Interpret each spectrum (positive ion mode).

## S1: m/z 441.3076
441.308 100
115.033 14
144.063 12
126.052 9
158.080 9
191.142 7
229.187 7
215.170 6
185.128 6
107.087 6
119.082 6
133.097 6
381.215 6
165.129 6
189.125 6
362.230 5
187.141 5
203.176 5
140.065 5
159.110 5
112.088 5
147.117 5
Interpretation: Small ions: 147.117 C11H15+, 133.097 C5H13N2O2+, 119.082 C4H11N2O2+. RT = 6.8 min

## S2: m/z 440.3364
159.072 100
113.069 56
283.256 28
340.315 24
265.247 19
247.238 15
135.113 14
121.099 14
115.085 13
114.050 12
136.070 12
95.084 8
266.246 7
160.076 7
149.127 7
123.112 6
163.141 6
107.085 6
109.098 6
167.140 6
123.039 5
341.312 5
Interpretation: Ion formula probably C25H46NO5+. This spectrum alone may not be enough to confirm it. Much of the strong signal is not assigned to this ion. RT = 7.0 min

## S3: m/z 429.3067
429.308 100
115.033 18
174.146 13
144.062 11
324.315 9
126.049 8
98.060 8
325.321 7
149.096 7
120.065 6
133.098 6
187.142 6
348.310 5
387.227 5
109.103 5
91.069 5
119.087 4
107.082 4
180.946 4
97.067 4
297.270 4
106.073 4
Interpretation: Small ions: 120.065 C4H10NO3+, 107.082 C3H11N2O2+. RT = 7.0 min

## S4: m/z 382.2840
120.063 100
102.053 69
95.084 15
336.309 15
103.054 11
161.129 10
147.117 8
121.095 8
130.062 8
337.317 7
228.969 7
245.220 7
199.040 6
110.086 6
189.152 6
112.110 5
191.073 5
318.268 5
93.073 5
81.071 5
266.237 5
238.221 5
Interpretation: Small ions: 147.117 C11H15+, 81.071 C6H9+. RT = 7.0 min

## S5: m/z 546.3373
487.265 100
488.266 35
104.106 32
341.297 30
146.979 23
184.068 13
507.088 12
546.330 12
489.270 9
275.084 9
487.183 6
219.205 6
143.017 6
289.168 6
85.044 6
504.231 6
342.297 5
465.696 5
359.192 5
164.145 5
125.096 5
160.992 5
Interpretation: Precursor loses C3H9N to 487.265. Small ions: 164.145 C11H18N+. RT = 7.2 min

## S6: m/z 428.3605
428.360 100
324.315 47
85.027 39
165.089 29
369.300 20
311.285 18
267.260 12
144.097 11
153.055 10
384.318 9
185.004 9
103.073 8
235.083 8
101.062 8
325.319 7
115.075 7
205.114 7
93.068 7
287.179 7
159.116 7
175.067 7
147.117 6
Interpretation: Small ions: 153.055 C8H9O3+, 147.117 C11H15+. RT = 7.2 min

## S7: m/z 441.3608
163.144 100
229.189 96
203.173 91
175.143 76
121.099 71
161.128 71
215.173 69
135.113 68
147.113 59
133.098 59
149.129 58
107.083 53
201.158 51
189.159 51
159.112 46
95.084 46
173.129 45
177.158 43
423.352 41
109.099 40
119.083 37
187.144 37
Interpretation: Precursor loses H2O to 423.352. Small ions: 163.144 C7H19N2O2+, 147.113 C6H15N2O2+. RT = 7.3 min

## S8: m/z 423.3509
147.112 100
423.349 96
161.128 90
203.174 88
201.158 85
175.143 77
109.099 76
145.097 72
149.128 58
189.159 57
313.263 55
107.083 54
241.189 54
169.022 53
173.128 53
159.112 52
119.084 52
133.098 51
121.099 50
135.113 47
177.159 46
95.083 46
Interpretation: Small ions: 149.128 C6H17N2O2+, 147.112 C6H15N2O2+, 145.097 C6H13N2O2+. RT = 7.3 min

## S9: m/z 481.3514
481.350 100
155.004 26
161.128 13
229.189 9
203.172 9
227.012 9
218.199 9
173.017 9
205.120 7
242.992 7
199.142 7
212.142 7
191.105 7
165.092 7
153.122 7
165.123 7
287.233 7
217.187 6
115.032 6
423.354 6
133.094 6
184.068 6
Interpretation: Small ions: 165.123 C6H17N2O3+, 165.092 C10H13O2+. RT = 7.3 min

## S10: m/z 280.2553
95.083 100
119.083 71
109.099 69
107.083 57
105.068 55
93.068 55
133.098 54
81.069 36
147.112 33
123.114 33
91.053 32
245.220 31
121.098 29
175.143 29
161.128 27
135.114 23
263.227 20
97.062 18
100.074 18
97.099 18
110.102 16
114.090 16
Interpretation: Unknown. RT = 7.4 min

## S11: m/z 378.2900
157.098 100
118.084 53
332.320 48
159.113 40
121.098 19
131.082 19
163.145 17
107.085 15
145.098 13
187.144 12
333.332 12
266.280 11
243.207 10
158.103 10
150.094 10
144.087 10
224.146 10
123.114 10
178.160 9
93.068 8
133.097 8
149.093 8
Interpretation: Small ions: 133.097 C5H13N2O2+. RT = 7.4 min

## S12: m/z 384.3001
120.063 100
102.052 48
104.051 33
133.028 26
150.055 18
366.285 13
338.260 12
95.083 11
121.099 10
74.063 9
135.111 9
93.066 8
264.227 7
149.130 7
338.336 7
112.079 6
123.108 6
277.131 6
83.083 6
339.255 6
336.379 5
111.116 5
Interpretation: Precursor loses C2H6O to 338.260. Small ions: 111.116 C8H15+. RT = 7.4 min

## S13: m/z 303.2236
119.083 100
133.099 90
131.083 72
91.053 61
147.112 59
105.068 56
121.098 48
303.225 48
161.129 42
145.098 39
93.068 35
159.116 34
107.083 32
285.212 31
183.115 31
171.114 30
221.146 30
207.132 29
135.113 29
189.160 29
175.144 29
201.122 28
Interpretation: Precursor loses H2O to 285.212. RT = 7.5 min

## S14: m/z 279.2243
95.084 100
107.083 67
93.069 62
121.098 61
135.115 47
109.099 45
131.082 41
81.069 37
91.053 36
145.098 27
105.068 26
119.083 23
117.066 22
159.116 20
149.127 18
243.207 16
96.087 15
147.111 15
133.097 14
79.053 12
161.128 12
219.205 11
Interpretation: No annotation. RT = 7.6 min

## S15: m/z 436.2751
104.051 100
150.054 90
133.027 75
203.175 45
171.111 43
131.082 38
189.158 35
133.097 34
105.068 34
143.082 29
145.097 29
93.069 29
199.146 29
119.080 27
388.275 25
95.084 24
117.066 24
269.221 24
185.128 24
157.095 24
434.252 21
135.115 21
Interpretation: Small ions: 145.097 C6H13N2O2+, 133.097 C5H13N2O2+. RT = 7.6 min

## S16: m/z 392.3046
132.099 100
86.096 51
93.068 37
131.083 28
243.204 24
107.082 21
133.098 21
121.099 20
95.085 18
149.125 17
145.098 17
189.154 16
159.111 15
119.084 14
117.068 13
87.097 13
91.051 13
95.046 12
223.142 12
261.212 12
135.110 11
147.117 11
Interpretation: Small ions: 147.117 C11H15+, 95.085 C7H11+, 86.096 C5H12N+. Commonly read as 86.096 (leucine or isoleucine immonium), though other structures fit. RT = 7.7 min

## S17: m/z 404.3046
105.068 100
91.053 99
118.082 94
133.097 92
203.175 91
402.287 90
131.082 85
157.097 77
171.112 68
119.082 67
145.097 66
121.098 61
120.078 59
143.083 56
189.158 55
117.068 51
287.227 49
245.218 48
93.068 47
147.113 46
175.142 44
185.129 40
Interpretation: Small ions: 147.113 C6H15N2O2+, 145.097 C6H13N2O2+. RT = 7.7 min

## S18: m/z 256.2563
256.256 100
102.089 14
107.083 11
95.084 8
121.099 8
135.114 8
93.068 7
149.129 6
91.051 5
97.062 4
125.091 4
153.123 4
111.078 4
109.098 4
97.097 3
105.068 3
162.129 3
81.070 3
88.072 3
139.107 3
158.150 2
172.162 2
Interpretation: Unknown. RT = 7.7 min

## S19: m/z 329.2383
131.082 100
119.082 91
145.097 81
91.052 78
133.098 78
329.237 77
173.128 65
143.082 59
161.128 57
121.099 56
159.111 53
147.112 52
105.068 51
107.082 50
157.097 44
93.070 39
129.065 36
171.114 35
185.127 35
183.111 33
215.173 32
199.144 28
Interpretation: Small ions: 119.082 C4H11N2O2+, 93.070 C7H9+. RT = 7.8 min

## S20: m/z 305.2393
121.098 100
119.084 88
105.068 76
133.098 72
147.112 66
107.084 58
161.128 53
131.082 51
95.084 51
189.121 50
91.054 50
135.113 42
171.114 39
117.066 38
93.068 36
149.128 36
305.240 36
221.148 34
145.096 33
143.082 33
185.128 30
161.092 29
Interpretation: Small ions: 91.054 C7H7+. Commonly read as 91.054 (benzyl or tropylium), though other structures fit. RT = 7.8 min

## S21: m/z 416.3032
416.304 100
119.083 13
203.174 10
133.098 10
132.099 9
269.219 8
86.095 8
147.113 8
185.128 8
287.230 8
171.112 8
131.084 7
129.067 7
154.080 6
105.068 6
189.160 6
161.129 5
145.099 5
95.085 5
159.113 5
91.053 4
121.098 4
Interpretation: Small ions: 95.085 C7H11+. RT = 7.9 min

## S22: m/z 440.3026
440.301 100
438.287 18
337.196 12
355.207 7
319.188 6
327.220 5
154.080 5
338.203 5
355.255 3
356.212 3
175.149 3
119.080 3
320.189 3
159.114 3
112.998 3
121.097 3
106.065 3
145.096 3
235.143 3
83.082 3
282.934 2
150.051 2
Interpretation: Small ions: 121.097 C4H13N2O2+, 106.065 C7H8N+. RT = 7.9 min

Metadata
Sample origin: Mus musculus
Acquired on: impact
This injection: material: caecum tissue; health: healthy; extract: methanol-water (1:1); method: C18 RP-UHPLC, Bruker Maxis Impact, positive ESI
Data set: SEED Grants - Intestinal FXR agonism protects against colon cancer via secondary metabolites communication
Keywords: SEED Grants, Mouse, GNPS, Metabolomics
